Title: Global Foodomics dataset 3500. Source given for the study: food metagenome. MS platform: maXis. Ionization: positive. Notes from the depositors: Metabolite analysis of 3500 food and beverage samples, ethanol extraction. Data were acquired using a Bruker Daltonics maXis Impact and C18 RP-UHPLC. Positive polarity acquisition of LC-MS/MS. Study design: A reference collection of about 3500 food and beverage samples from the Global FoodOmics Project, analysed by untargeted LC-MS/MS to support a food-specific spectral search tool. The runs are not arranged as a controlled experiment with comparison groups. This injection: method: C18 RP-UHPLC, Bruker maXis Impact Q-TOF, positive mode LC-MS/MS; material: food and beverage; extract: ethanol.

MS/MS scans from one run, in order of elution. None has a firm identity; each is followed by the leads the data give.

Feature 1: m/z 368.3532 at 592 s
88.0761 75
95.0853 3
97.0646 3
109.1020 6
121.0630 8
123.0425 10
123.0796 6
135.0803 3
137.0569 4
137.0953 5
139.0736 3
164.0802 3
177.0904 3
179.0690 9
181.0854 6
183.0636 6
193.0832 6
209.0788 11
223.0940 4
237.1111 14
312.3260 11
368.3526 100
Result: Tentative formulas, best first: C23H46NO2+, score 0.55. Top candidate: [M+H]+ of C23H45NO2. Assuming C23H46NO2+: fragments: 312.3260 C20H42NO+, 137.0953 C9H13O+, 109.1020 C8H13+, 95.0853 C7H11+, 88.0761 C4H10NO+.

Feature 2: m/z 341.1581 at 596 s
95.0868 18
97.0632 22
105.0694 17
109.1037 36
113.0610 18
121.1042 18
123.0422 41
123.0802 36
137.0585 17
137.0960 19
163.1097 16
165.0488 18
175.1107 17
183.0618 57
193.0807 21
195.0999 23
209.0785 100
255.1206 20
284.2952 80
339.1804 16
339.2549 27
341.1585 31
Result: Tentative composition C15H26NaO7+. This ion alone may not settle the call.

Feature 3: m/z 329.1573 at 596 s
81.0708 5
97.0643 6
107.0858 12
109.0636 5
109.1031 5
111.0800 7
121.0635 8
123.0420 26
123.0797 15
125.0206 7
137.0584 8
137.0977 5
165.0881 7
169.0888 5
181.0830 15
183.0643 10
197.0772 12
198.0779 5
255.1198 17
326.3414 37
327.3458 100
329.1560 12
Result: Tentative composition C14H26NaO7+. This ion alone may not settle the call. Much of the strong signal is not assigned to this ion.

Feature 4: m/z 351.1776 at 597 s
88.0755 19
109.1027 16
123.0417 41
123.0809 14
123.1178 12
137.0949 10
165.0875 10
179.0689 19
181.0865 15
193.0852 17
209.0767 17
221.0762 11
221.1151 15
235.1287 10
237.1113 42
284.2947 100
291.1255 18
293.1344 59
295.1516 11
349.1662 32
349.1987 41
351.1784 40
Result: Tentative composition C17H28NaO6+. A better scan would help confirm this.

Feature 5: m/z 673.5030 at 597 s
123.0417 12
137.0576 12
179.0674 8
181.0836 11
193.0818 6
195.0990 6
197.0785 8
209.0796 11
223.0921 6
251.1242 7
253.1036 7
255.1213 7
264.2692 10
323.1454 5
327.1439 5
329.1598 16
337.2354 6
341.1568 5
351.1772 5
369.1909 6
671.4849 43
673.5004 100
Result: Tentative composition C39H70NaO7+. A better scan would help confirm this. Confidence 0.76.
Peak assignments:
673.5004 C39H70NaO7+ (precursor)
369.1909 C19H29O7+
351.1772 C17H28NaO6+
341.1568 C15H26NaO7+
337.2354 C18H34NaO4+
329.1598 C16H25O7+
327.1439 C16H23O7+
323.1454 C15H24NaO6+
255.1213 C11H20NaO5+
253.1036 C11H18NaO5+
251.1242 C12H20NaO4+
197.0785 C8H14NaO4+
195.0990 C9H16NaO3+
181.0836 C8H14NaO3+
179.0674 C8H12NaO3+
137.0576 C6H10NaO2+

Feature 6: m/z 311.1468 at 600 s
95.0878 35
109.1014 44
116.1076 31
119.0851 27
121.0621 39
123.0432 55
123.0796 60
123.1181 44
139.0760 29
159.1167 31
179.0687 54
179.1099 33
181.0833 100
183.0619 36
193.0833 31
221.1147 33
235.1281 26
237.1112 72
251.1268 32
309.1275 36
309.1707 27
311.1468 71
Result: Tentative composition C14H24NaO6+. Confidence 0.77.
Peak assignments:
311.1468 C14H24NaO6+ (precursor)
251.1268 C14H19O4+ (loss of H5NaO2)
237.1112 C13H17O4+ (loss of CH7NaO2)
221.1147 C11H18NaO3+ (loss of C3H6O3)
193.0833 C9H14NaO3+
183.0619 C7H12NaO4+
181.0833 C8H14NaO3+
179.0687 C8H12NaO3+
159.1167 C12H15+
139.0760 C8H11O2+
121.0621 C6H10NaO+
119.0851 C9H11+
109.1014 C8H13+

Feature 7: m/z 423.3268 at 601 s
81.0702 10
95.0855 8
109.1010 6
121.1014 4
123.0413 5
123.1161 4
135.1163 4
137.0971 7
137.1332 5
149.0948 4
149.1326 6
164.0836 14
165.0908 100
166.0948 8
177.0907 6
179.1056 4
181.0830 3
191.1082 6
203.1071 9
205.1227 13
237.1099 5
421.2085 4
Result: Tentative composition C29H43O2+. Class: Prenol lipids. Confidence 0.69.
Peak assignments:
205.1227 C13H17O2+
203.1071 C13H15O2+
177.0907 C11H13O2+
165.0908 C10H13O2+
164.0836 C10H12O2+•
149.1326 C11H17+
137.1332 C10H17+
137.0971 C9H13O+
135.1163 C10H15+
109.1010 C8H13+
95.0855 C7H11+
81.0702 C6H9+
Chance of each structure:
Vatiquinone, CC(C)=CCCC(C)=CCCC(C)=CCCC(C)(O)CCC1=C(C)C(=O)C(C)=C(C)C1=O as [M+H-H2O]+: 7%
CC(C=CC1C(C)CCCC1(C)C)=CC=CC1(C)CCc2c(C)c(O)c(C)c(C)c2O1 as [M+H]+: 6%
CC(C)=CCCC(C)=CCCC(C)=CC=CC1(C)CCc2c(C)c(O)c(C)c(C)c2O1 as [M+H]+ (in silico): 4%
something else: 83%

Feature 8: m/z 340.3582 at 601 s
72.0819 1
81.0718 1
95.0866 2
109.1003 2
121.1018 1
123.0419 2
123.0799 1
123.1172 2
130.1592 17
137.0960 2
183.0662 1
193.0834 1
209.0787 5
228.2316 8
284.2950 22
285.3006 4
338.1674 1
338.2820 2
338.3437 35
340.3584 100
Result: Ion C22H46NO+, likely [M+H]+ of C22H45NO; structure open. Confidence 0.96.
Peak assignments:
340.3584 C22H46NO+ (precursor)
284.2950 C18H38NO+ (loss of C4H8)
228.2316 C14H30NO+
130.1592 C8H20N+
123.1172 C9H15+
109.1003 C8H13+
Chance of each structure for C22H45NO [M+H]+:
N,N-dibutyltetradecanamide, CCCCCCCCCCCCCC(=O)N(CCCC)CCCC: 18%
something else: 82%
